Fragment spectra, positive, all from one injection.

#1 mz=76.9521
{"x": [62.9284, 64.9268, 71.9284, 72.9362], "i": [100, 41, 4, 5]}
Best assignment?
Reads as inorganic or metal-containing ion. (p = 0.80). Retention time: 9.2 min.

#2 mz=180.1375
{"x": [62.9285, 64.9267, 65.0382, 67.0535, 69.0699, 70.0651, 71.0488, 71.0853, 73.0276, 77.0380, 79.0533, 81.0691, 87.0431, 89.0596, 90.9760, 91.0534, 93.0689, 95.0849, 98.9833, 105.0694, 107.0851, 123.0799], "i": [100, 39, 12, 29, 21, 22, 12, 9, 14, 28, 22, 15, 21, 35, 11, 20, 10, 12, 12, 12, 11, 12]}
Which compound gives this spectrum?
Best ion formula, uncertain: C11H18NO+. (p = 0.59). Retention time: 3.8 min.
Annotated peaks: 107.0851: C8H11+ (C3H7NO lost); 105.0694: C8H9+ (C3H9NO lost); 95.0849: C7H11+ (C4H7NO lost); 93.0689: C7H9+ (C4H9NO lost); 91.0534: C7H7+ (C4H11NO lost); 81.0691: C6H9+ (C5H9NO lost); 79.0533: C6H7+; 77.0380: C6H5+; 71.0853: C5H11+; 71.0488: C4H7O+; 70.0651: C4H8N+; 69.0699: C5H9+; 67.0535: C5H7+; 65.0382: C5H5+

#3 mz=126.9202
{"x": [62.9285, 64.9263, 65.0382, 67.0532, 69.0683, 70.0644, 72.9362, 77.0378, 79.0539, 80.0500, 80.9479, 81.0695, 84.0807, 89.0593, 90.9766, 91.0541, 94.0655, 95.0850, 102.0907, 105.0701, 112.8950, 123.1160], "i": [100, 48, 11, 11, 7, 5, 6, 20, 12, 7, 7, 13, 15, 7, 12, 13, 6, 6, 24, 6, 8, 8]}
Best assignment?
Reads as inorganic or metal-containing ion. (p = 0.80). Retention time: 1.1 min.

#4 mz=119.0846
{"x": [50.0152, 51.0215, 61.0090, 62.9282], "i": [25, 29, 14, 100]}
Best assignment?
Best ion formula, uncertain: C9H11+. This spectrum alone may not be enough to confirm it. Much of the strong signal is not assigned to this ion. Retention time: 4.0 min.

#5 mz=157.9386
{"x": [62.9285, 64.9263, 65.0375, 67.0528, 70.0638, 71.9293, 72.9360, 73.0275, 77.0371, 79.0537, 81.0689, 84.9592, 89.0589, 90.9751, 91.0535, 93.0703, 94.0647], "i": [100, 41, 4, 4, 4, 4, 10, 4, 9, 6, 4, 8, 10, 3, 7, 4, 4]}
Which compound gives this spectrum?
Reads as inorganic or metal-containing ion. (p = 0.80). Retention time: 9.0 min.

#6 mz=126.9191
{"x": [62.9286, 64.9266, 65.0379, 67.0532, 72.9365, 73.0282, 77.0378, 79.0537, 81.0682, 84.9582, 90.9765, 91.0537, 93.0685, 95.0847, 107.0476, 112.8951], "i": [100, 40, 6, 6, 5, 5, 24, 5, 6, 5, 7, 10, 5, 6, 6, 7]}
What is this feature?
Reads as inorganic or metal-containing ion. (p = 0.80). Retention time: 0.3 min.

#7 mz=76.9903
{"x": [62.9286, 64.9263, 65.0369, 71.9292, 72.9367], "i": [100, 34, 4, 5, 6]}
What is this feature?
Reads as inorganic or metal-containing ion. (p = 0.80). Retention time: 9.2 min.

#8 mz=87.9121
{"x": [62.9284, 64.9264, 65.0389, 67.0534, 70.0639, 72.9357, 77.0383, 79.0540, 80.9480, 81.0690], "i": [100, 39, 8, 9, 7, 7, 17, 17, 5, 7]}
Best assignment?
Reads as inorganic or metal-containing ion. (p = 0.80). Retention time: 0.1 min.

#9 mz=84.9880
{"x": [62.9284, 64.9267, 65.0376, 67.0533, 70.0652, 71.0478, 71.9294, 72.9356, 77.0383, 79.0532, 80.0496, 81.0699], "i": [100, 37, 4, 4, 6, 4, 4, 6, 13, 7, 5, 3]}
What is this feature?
Reads as inorganic or metal-containing ion. (p = 0.80). Retention time: 9.1 min.

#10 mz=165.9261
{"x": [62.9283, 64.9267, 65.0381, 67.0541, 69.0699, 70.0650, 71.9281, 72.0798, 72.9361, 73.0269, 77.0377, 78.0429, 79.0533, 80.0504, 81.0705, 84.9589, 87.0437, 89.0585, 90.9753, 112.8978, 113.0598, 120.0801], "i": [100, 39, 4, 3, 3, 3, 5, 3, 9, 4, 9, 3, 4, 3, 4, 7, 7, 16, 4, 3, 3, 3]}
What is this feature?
Reads as inorganic or metal-containing ion. (p = 0.80). Retention time: 9.0 min.

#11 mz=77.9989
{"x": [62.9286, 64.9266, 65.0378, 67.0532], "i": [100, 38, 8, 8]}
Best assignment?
Reads as inorganic or metal-containing ion. (p = 0.80). Retention time: 0.3 min.

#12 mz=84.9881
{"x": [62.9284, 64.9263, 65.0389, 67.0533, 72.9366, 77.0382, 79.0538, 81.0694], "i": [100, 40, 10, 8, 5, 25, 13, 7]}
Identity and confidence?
Reads as inorganic or metal-containing ion. (p = 0.80). Retention time: 0.1 min.

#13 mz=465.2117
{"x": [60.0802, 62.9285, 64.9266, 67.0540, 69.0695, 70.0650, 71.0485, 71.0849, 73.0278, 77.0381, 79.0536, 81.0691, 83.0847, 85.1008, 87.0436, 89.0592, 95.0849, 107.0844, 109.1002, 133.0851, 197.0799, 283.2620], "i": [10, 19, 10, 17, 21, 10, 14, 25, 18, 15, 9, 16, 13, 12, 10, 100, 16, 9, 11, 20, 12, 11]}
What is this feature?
Best ion formula, uncertain: C25H29N4O5+. This spectrum alone may not be enough to confirm it. (p = 0.61). Retention time: 6.6 min.
Annotated peaks: 197.0799: C10H13O4+; 109.1002: C8H13+; 95.0849: C7H11+; 87.0436: C4H7O2+; 85.1008: C6H13+; 83.0847: C6H11+; 81.0691: C6H9+; 79.0536: C6H7+; 77.0381: C6H5+; 73.0278: C3H5O2+; 71.0849: C5H11+; 71.0485: C4H7O+; 70.0650: C4H8N+; 69.0695: C5H9+; 67.0540: C5H7+; 60.0802: C3H10N+

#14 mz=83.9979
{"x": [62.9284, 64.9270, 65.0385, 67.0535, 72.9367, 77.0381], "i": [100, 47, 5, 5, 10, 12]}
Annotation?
Reads as inorganic or metal-containing ion. (p = 0.80). Retention time: 9.3 min.

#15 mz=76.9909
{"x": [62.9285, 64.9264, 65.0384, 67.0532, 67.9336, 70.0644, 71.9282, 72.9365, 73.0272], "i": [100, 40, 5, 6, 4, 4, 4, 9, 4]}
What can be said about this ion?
Reads as inorganic or metal-containing ion. (p = 0.80). Retention time: 9.0 min.

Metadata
MS platform: 6540 Q-TOF LC/MS
Preparation in this study: Purified toxin standards analysed by reverse-phase LC-MS/MS on an Agilent 6540 Q-TOF.
Run type: standard
Material: azaspiracid AZA-10
Project: MetaboLights MTBLS599 - GNPS Marine toxins spectral database for dereplication purpose
